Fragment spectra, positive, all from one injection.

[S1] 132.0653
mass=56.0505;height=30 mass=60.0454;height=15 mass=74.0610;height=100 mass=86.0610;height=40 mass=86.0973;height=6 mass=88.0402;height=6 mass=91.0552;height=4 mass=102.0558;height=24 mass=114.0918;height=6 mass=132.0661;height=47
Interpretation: Fragments with one fitting formula: 102.0558 C4H8NO2+, 88.0402 C3H6NO2+, 86.0610 C4H8NO+, 74.0610 C3H8NO+, 60.0454 C2H6NO+. No formula scored well. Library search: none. It comes off at 15.0 min.

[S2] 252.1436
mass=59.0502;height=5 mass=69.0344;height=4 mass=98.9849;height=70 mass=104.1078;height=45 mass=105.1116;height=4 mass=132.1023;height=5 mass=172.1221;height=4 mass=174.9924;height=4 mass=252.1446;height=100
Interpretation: Fragments with one fitting formula: 104.1078 C5H14NO+, 69.0344 C4H5O+. No formula scored well. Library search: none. It comes off at 15.0 min.

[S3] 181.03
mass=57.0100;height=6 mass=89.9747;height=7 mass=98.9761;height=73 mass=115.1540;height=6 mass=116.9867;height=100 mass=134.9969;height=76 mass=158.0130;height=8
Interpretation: Reads as calcium adduct ion (CaC9H10Na+). It comes off at 15.0 min.

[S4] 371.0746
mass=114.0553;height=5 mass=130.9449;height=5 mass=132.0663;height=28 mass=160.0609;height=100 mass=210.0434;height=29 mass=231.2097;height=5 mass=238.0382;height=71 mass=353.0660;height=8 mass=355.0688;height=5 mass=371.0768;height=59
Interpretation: Fragments with one fitting formula: 132.0663 C5H10NO3+, 114.0553 C5H8NO2+. No formula scored well. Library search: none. It comes off at 15.1 min.

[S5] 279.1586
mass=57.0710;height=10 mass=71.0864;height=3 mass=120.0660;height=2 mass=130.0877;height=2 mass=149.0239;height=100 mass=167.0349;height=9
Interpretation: No formula scored well. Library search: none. It comes off at 15.1 min.

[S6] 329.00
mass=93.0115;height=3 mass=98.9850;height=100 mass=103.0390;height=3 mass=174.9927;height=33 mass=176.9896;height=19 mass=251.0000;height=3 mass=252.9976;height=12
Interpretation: No formula scored well. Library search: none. It comes off at 15.1 min.

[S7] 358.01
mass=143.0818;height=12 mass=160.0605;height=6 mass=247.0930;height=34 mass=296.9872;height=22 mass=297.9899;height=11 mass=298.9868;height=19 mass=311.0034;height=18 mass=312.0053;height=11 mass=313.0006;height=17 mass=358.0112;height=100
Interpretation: Fragments with one fitting formula: 143.0818 C6H11N2O2+. No formula scored well. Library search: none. It comes off at 15.1 min.

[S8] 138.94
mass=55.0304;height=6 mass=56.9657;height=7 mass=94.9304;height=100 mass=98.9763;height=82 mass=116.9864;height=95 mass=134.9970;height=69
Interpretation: Likely inorganic or metal-containing ion. It comes off at 15.2 min.

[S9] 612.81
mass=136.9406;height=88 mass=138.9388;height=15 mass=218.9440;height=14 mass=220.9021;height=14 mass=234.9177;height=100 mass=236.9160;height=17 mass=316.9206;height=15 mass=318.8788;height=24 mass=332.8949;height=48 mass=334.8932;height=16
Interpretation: Likely inorganic or metal-containing ion. It comes off at 15.9 min.

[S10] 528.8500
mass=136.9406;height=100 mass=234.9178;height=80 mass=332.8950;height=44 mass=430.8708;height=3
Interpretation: Likely inorganic or metal-containing ion. It comes off at 15.9 min.

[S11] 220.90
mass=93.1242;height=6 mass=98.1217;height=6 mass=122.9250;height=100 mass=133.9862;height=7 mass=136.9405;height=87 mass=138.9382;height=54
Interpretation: Reads as salt cluster ion (CH4O6PK2+). It comes off at 16.1 min.

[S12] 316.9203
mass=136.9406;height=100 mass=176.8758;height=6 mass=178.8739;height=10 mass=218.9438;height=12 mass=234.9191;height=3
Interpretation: Likely inorganic or metal-containing ion. It comes off at 16.1 min.

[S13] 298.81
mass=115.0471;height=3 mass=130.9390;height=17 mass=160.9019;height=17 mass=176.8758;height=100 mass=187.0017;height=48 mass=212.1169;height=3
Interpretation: Likely inorganic or metal-containing ion. It comes off at 16.3 min.

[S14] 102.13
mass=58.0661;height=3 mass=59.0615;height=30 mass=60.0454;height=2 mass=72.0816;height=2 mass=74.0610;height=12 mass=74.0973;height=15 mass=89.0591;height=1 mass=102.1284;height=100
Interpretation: Fragments with one fitting formula: 74.0973 C4H12N+, 72.0816 C4H10N+, 58.0661 C3H8N+. No formula scored well. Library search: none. It comes off at 16.5 min.

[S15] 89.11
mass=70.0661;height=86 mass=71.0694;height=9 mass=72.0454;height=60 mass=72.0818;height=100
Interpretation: Fragments with one fitting formula: 72.0818 C4H10N+. No formula scored well. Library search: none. It comes off at 16.7 min.

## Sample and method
Organism or sample type: Bradyrhizobium
Mass spectrometer: Q Exactive
Study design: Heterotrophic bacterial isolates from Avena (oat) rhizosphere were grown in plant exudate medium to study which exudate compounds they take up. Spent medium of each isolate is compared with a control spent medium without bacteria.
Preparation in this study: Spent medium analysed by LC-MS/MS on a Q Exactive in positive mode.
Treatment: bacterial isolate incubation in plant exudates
Method: Q Exactive, positive mode, LC-MS/MS
Material: spent medium
Strain: URHA0013
Project: Avena isolates exudates uptake
Accession: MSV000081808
